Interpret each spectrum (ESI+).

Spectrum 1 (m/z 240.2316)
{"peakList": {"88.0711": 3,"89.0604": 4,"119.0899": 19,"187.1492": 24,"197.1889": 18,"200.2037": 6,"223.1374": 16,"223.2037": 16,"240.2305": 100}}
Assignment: Best ion formula, uncertain: C15H30NO+. It comes off at 9.7 min.

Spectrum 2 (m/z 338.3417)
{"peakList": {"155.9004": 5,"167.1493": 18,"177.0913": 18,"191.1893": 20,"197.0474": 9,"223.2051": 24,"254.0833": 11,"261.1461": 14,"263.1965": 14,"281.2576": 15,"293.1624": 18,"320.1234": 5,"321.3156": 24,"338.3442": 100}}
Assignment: Best ion formula, uncertain: C22H44NO+. It comes off at 9.8 min.

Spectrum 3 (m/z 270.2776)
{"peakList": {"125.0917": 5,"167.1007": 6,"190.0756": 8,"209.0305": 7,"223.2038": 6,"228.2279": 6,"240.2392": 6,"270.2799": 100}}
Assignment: Best ion formula, uncertain: C17H36NO+. This scan alone may not settle the call. It comes off at 9.8 min.

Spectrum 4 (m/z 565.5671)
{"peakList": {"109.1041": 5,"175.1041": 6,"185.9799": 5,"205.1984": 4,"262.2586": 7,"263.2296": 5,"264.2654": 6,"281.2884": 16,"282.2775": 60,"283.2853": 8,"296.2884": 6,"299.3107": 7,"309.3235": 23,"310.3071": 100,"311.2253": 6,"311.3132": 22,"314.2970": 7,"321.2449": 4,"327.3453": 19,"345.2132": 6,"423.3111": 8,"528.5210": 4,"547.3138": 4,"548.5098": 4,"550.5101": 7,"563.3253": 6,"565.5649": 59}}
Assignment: Best ion formula, uncertain: C36H73N2O2+. Some main peaks are unassigned, so the spectrum may be mixed. It comes off at 9.8 min.

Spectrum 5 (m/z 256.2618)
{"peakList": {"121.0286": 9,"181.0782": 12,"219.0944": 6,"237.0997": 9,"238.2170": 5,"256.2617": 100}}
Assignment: Best ion formula, uncertain: C16H34NO+. It comes off at 9.9 min.

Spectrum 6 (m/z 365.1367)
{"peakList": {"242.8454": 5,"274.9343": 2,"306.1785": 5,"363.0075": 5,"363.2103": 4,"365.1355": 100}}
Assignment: Best ion formula, uncertain: C20H22NaO5+. Another ion of the same compound would help confirm this. It comes off at 9.9 min.

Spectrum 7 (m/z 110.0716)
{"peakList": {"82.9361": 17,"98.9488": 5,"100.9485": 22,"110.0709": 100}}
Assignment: Likely formula C5H7N3 ([M+H]+, ion C5H8N3+). It comes off at 9.9 min.

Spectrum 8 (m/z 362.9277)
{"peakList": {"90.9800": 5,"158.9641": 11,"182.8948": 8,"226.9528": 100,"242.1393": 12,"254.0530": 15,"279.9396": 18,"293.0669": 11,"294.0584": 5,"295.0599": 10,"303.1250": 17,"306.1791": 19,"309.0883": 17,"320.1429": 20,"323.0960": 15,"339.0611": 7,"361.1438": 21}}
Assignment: Likely inorganic or metal-containing ion. This scan alone may not settle the call. Estimated probability 0.76. It comes off at 9.9 min.

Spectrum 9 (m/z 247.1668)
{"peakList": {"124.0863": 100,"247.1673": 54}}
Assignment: Composition C12H19N6+; not identified further. This scan alone may not settle the call. Estimated probability 0.92. It comes off at 10.0 min.
Annotated peaks: 247.1673 C12H19N6+ precursor; 124.0863 C6H10N3+

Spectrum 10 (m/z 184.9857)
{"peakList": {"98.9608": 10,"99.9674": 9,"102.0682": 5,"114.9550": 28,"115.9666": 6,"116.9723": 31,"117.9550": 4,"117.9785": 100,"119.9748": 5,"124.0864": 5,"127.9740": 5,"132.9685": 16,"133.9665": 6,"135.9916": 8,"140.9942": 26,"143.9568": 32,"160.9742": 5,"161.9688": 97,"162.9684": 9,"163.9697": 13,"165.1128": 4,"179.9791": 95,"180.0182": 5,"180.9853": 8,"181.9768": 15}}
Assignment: Likely inorganic or metal-containing ion. Estimated probability 0.80. It comes off at 10.0 min.

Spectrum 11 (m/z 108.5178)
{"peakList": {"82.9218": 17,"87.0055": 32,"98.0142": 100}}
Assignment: Likely inorganic or metal-containing ion. This scan alone may not settle the call. Estimated probability 0.78. It comes off at 10.0 min.

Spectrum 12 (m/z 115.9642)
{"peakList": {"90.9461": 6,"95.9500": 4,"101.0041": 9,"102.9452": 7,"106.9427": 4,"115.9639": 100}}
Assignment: Likely inorganic or metal-containing ion. This scan alone may not settle the call. Estimated probability 0.77. It comes off at 10.0 min.

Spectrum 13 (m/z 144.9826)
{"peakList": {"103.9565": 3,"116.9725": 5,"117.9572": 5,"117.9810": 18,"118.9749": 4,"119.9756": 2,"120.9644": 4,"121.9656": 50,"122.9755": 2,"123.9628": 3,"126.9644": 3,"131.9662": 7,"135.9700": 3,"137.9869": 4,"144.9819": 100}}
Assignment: Best ion formula, uncertain: C5H2N2NaS+. This scan alone may not settle the call. It comes off at 10.0 min.

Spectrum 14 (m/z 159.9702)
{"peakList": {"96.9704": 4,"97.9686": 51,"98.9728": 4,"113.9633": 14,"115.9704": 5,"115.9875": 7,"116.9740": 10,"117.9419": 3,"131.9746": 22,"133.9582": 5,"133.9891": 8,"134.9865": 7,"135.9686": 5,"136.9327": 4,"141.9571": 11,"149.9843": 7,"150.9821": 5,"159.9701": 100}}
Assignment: Best ion formula, uncertain: C4H2NO4S+. Estimated probability 0.63. It comes off at 10.0 min.
Annotated peaks: 159.9701 C4H2NO4S+ precursor; 131.9746 C3H2NO3S+ (loss of CO); 113.9633 C3NO2S+ (loss of CH2O2); 97.9686 C3NOS+ (loss of CH2O3)

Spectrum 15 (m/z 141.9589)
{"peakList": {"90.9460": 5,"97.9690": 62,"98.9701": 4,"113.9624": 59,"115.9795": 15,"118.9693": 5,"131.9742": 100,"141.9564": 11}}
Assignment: Likely inorganic or metal-containing ion. Estimated probability 0.80. It comes off at 10.0 min.

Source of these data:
Source: Homo sapiens
Instrument: maXis
Preparation in this study: Skin swabs from face locations; LC-MS/MS on a maXis QTOF instrument.
Sample metadata: material: facial skin swab; time: day 14, 24 hours after use; treatment: Colgate facial cleanser
Study: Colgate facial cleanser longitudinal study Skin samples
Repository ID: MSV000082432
